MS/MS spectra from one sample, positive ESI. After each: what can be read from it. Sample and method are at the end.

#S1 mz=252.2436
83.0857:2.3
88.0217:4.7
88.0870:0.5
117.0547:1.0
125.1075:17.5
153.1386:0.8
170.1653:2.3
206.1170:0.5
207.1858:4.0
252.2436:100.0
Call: Tentatively 2,3-dicyclohexyl-1,1-dimethylguanidine, CN(C)C(=NC1CCCCC1)NC1CCCCC1 (C15H29N3, [M+H]+). Class: Organonitrogen compounds. Elutes at 7.5 min.
Assigned peaks: 83.0857 C6H11+ (C9H19N3 lost) | 125.1075 C7H13N2+ (C8H17N lost) | 153.1386 C9H17N2+ (C6H13N lost) | 170.1653 C9H20N3+ (C6H10 lost) | 207.1858 C13H23N2+ (C2H7N lost) | 252.2436 C15H30N3+ precursor
Chance of each structure for C15H29N3 [M+H]+: 2,3-dicyclohexyl-1,1-dimethylguanidine, CN(C)C(=NC1CCCCC1)NC1CCCCC1, p=0.50 | not listed, p=0.50

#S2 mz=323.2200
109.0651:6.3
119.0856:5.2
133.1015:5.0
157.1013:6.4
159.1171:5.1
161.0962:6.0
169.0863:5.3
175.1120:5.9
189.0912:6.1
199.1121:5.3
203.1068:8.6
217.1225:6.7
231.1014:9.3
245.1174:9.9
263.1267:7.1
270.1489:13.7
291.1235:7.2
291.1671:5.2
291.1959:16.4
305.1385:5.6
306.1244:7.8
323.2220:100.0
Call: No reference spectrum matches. No confident formula. Low-mass fragments fit 159.1171 C12H15+, 133.1015 C10H13+, 119.0856 C9H11+, 109.0651 C7H9O+. Elutes at 7.4 min.

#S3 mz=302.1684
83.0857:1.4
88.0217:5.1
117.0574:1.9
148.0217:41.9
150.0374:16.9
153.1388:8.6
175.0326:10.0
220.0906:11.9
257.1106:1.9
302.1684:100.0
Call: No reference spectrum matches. Formula candidates: C17H24N3S+ (score 0.80, explains 100%). If right, neutral C17H23N3S, [M+H]+. Under C17H24N3S+: fragment formulas: 257.1106 C15H17N2S+, 220.0906 C11H14N3S+, 175.0326 C9H7N2S+, 153.1388 C9H17N2+, 150.0374 C8H8NS+, 148.0217 C8H6NS+, 88.0217 C3H6NS+. Elutes at 7.5 min.

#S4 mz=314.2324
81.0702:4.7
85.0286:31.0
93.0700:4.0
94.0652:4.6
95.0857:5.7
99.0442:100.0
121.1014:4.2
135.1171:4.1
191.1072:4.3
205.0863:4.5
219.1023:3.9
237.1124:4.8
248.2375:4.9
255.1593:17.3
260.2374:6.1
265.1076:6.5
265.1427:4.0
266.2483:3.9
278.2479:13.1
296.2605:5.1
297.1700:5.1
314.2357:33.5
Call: Best ion formula, uncertain: C17H32NO4+. Elutes at 7.4 min.
Assigned peaks: 81.0702 C6H9+ | 85.0286 C4H5O2+ | 93.0700 C7H9+ | 94.0652 C6H8N+ | 95.0857 C7H11+ | 99.0442 C5H7O2+ | 121.1014 C9H13+ (C8H19NO4 lost) | 135.1171 C10H15+ (C7H17NO4 lost) | 255.1593 C14H23O4+ (C3H9N lost) | 314.2357 C17H32NO4+ precursor

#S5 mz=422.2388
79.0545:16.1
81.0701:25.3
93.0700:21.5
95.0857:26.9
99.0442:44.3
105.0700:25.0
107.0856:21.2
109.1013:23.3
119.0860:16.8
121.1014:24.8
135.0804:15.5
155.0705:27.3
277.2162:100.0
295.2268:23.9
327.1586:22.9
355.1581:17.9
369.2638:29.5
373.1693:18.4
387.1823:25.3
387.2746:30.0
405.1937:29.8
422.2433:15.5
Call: Best ion formula, uncertain: C19H36NO9+. Elutes at 7.5 min.
Assigned peaks: 79.0545 C6H7+ | 81.0701 C6H9+ | 93.0700 C7H9+ | 95.0857 C7H11+ | 99.0442 C5H7O2+ | 105.0700 C8H9+ | 107.0856 C8H11+ | 109.1013 C8H13+ | 119.0860 C9H11+ | 121.1014 C9H13+ | 135.0804 C9H11O+ | 155.0705 C8H11O3+ | 277.2162 C18H29O2+ (CH7NO7 lost) | 295.2268 C18H31O3+ (CH5NO6 lost) | 422.2433 C19H36NO9+ precursor

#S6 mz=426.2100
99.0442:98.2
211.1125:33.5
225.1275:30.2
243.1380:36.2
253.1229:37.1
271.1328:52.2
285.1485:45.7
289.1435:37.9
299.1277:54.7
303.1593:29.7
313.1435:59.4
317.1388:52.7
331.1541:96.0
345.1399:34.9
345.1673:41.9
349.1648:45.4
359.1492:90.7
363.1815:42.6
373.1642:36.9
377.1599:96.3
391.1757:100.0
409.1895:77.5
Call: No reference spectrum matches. No confident formula. Low-mass fragments fit 99.0442 C5H7O2+. Elutes at 7.5 min.

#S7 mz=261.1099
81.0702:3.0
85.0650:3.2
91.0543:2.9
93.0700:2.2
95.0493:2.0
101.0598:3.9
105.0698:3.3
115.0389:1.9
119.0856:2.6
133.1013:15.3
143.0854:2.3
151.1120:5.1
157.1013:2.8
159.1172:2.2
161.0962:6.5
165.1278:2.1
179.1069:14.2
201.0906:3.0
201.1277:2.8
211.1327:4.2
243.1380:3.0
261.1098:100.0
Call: Ion C13H18NaO4+, likely [M+Na]+ of C13H18O4; structure open. Elutes at 7.5 min.
Assigned peaks: 81.0702 C6H9+ (C7H9NaO4 lost) | 85.0650 C5H9O+ (C8H9NaO3 lost) | 91.0543 C7H7+ (C6H11NaO4 lost) | 93.0700 C7H9+ (C6H9NaO4 lost) | 95.0493 C6H7O+ (C7H11NaO3 lost) | 101.0598 C5H9O2+ (C8H9NaO2 lost) | 105.0698 C8H9+ (C5H9NaO4 lost) | 115.0389 C5H7O3+ (C8H11NaO lost) | 119.0856 C9H11+ (C4H7NaO4 lost) | 133.1013 C10H13+ (C3H5NaO4 lost) | 143.0854 C11H11+ (C2H7NaO4 lost) | 151.1120 C10H15O+ (C3H3NaO3 lost) | 157.1013 C12H13+ (CH5NaO4 lost) | 159.1172 C12H15+ (CH3NaO4 lost) | 161.0962 C11H13O+ (C2H5NaO3 lost) | 165.1278 C11H17O+ (C2HNaO3 lost) | 179.1069 C11H15O2+ (C2H3NaO2 lost) | 201.0906 C13H13O2+ (H5NaO2 lost) | 261.1098 C13H18NaO4+ precursor

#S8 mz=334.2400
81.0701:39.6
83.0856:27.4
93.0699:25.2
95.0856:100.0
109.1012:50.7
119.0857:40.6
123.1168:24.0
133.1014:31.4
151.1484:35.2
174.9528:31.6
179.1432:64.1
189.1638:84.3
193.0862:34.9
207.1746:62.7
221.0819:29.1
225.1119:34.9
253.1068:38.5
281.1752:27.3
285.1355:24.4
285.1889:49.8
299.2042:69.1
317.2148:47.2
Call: Best ion formula, uncertain: C17H36NO3S+. A better scan would help confirm this. Elutes at 7.5 min.
Assigned peaks: 81.0701 C6H9+ | 83.0856 C6H11+ | 93.0699 C7H9+ | 95.0856 C7H11+ | 109.1012 C8H13+ | 119.0857 C9H11+ | 123.1168 C9H15+ | 133.1014 C10H13+ | 151.1484 C11H19+ (C6H17NO3S lost) | 179.1432 C12H19O+ (C5H17NO2S lost) | 189.1638 C14H21+ (C3H15NO3S lost) | 207.1746 C14H23O+ (C3H13NO2S lost) | 285.1889 C16H29O2S+ (CH7NO lost) | 299.2042 C17H31O2S+ (H2O + NH3 lost) | 317.2148 C17H33O3S+ (NH3 lost)

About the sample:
Source given for the study: environmental samples
Acquired on: Q Exactive
Preparation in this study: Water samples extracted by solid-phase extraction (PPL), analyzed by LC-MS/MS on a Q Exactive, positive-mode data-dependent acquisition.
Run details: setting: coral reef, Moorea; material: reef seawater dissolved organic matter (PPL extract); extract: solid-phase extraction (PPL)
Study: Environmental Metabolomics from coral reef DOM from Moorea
